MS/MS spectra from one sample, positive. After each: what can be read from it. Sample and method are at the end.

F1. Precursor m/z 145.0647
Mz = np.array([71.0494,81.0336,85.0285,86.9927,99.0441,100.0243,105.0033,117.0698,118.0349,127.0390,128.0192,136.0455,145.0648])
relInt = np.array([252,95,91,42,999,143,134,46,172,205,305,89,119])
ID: Ion formula probably C10H9O+. The call may need more than this one scan. Much of the strong signal is not assigned to this ion. Eluted at 0.8 min.

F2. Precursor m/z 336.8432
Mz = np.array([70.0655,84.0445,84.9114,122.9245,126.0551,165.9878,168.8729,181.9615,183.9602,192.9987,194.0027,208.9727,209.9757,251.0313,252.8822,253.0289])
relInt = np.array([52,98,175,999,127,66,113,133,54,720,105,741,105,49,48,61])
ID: Reads as inorganic or metal-containing ion. This scan alone may not settle the call. Eluted at 1.0 min.

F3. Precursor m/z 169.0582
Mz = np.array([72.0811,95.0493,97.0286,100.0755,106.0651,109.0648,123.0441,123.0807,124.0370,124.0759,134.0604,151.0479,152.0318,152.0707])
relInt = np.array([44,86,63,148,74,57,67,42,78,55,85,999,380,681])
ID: [M+Na]+ of C5H10N2O3; best candidate, uncertain: Glutamine, NC(=O)CCC(N)C(=O)O. Eluted at 1.1 min.
Candidates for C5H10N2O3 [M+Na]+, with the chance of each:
- 0.66 Glutamine, NC(=O)CCC(N)C(=O)O
- 0.34 something else
Assigned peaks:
- 152.0318 C5H7NNaO3+
- 151.0479 C5H8N2NaO2+
- 124.0370 C4H7NNaO2+
- 100.0755 C5H10NO+
- 97.0286 C5H5O2+
- 72.0811 C4H10N+

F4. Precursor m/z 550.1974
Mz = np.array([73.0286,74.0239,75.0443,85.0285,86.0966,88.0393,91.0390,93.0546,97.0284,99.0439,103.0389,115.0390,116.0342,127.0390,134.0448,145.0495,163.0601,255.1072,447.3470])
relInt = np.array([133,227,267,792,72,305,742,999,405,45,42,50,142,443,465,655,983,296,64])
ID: Small ions: 127.0390 C6H7O3+, 116.0342 C4H6NO3+, 115.0390 C5H7O3+, 97.0284 C5H5O2+, 93.0546 C3H9O3+, 91.0390 C3H7O3+, 88.0393 C3H6NO2+, 86.0966 C5H12N+, 85.0285 C4H5O2+, 75.0443 C3H7O2+, 74.0239 C2H4NO2+, 73.0286 C3H5O2+. Eluted at 1.2 min.

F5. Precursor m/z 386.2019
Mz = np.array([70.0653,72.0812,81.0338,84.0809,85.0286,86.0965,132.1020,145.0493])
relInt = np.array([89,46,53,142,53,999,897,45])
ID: Ranked ion formulas (unconfirmed): C15H32NO10+ (92% of fragment height). If C15H32NO10+: main product ions: 145.0493 C6H9O4+, 85.0286 C4H5O2+, 81.0338 C5H5O+. Eluted at 1.3 min.

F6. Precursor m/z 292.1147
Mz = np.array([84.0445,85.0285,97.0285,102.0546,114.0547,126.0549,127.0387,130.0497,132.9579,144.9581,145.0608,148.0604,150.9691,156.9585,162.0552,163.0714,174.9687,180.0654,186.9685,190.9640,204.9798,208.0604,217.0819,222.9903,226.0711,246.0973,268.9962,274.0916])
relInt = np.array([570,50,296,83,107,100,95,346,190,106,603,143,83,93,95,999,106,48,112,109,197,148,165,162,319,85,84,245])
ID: Ion formula probably C10H18N3O7+. Another ion of the same compound would help confirm this. Eluted at 1.5 min.
Assigned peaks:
- 217.0819 C8H13N2O5+
- 180.0654 C9H10NO3+
- 163.0714 C5H11N2O4+
- 162.0552 C9H8NO2+
- 148.0604 C5H10NO4+
- 145.0608 C5H9N2O3+
- 130.0497 C5H8NO3+
- 127.0387 C6H7O3+
- 126.0549 C6H8NO2+
- 114.0547 C5H8NO2+
- 102.0546 C4H8NO2+
- 97.0285 C5H5O2+
- 85.0285 C4H5O2+
- 84.0445 C4H6NO+

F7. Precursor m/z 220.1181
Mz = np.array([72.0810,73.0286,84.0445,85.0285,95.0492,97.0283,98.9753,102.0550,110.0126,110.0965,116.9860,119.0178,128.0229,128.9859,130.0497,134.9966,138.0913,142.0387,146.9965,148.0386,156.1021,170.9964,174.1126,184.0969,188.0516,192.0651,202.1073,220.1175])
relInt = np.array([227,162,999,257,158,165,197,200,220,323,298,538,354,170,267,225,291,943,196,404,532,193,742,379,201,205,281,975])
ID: C9H18NO5+; most likely C9H17NO5 as [M+H]+. No structure assigned. Eluted at 1.8 min.

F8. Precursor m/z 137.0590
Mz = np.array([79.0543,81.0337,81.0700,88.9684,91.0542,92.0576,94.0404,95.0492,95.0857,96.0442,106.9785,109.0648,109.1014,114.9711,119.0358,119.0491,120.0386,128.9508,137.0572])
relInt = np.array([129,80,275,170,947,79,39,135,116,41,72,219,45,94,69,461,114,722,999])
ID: Mass differences fit H2O to 119.0491, CO to 109.0648, C2H2O to 95.0492, CH2O2 to 91.0542. Small ions: 109.0648 C7H9O+, 95.0492 C6H7O+, 91.0542 C7H7+, 81.0700 C6H9+, 81.0337 C5H5O+, 79.0543 C6H7+. Often a marker: 91.0542 (benzyl or tropylium); isomers are possible. Eluted at 2.3 min.

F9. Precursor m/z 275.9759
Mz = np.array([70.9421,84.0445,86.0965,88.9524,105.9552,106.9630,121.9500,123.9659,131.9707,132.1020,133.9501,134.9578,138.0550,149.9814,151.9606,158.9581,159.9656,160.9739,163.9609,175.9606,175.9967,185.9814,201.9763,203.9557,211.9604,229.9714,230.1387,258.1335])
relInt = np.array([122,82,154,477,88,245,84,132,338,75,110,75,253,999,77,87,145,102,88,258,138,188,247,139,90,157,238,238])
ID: Reads as inorganic or metal-containing ion. Eluted at 2.5 min.

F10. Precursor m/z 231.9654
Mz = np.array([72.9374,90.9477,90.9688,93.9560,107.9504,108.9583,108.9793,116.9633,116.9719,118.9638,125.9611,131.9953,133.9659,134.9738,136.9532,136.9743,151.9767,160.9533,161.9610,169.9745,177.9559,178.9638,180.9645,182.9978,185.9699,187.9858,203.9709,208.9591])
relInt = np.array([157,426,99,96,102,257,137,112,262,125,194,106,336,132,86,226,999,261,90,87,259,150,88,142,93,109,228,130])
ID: Reads as inorganic or metal-containing ion. Eluted at 2.5 min.

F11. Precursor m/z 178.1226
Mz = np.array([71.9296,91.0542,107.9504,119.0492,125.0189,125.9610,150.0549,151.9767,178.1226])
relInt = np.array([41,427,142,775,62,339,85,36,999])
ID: Ion formula C11H16NO+; adduct and structure open. This scan alone may not settle the call. Eluted at 2.6 min.
Assigned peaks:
- 178.1226 C11H16NO+ precursor
- 119.0492 C8H7O+
- 91.0542 C7H7+

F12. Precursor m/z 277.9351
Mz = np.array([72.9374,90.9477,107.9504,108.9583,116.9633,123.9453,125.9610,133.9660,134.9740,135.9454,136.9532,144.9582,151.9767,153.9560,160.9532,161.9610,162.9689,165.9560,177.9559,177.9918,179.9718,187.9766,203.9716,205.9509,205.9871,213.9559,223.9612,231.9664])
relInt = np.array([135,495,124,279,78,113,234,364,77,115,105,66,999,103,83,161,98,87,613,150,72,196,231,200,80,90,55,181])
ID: Reads as inorganic or metal-containing ion. Eluted at 2.6 min.

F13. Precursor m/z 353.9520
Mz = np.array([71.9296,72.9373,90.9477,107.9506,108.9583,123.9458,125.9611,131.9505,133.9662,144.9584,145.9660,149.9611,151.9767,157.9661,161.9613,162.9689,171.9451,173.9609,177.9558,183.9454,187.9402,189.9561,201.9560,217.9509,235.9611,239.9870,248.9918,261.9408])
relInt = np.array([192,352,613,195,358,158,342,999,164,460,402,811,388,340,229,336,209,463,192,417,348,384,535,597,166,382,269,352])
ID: Reads as inorganic or metal-containing ion. Eluted at 3.4 min.

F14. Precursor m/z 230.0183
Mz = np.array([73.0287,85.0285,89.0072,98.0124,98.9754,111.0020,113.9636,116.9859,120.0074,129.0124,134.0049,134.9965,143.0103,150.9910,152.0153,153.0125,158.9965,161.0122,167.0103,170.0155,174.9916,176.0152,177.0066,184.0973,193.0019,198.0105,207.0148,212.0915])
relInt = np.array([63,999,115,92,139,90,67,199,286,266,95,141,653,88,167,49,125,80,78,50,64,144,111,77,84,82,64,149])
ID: No annotation. Eluted at 3.5 min.

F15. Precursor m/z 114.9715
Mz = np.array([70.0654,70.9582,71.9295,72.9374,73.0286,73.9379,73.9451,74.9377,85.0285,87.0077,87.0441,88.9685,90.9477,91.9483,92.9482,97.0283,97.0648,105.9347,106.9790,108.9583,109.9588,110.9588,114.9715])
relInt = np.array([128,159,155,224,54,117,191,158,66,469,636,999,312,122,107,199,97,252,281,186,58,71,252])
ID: Reads as inorganic or metal-containing ion. Eluted at 3.7 min.

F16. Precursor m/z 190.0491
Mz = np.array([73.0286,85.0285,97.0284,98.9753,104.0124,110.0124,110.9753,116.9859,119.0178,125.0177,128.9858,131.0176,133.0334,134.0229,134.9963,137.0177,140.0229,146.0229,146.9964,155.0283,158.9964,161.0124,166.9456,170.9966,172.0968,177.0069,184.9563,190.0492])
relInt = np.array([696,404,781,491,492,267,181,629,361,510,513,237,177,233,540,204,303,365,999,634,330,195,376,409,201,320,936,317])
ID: Ion formula probably C10H8NO3+. This scan alone may not settle the call. Much of the strong signal is not assigned to this ion. Eluted at 3.8 min.

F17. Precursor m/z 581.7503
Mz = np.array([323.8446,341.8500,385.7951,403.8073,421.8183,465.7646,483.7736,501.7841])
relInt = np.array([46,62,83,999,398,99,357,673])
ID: Reads as inorganic or metal-containing ion. Eluted at 4.1 min.

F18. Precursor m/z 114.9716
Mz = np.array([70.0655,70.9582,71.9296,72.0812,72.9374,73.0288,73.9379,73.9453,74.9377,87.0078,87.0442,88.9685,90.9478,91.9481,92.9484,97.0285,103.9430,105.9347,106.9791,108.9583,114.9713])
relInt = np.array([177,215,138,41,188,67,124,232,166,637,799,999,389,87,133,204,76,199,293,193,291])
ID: Reads as inorganic or metal-containing ion. Eluted at 4.5 min.

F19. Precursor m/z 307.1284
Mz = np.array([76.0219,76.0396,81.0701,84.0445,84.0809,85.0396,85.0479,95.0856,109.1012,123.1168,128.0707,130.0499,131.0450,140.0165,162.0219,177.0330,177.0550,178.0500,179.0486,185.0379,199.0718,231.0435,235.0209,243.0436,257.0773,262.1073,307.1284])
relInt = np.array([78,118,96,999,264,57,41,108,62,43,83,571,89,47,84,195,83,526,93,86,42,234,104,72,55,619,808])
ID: Mass differences fit CH3NO to 262.1073. Small ions: 130.0499 C5H8NO3+, 128.0707 C6H10NO2+, 109.1012 C8H13+, 95.0856 C7H11+, 85.0396 C3H5N2O+, 84.0809 C5H10N+, 84.0445 C4H6NO+, 81.0701 C6H9+, 76.0396 C2H6NO2+. Often a marker: 84.0809 (lysine or pipecolate immonium), 84.0445 (glutamate or glutamine fragment); isomers are possible. Ranked ion formulas (unconfirmed): C15H19N2O5+ (81% of fragment height). Eluted at 4.5 min.

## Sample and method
Organism or sample type: Solanum lycopersicum
MS platform: Q Exactive
Study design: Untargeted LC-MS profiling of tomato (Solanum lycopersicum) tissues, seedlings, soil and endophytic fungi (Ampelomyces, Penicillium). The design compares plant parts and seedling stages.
Material: Seedling
Method: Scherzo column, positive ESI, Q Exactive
Time: 1 days post planting
Extract: methanol-water (1:1)
Study: Tomato Endophyte Positive Mode
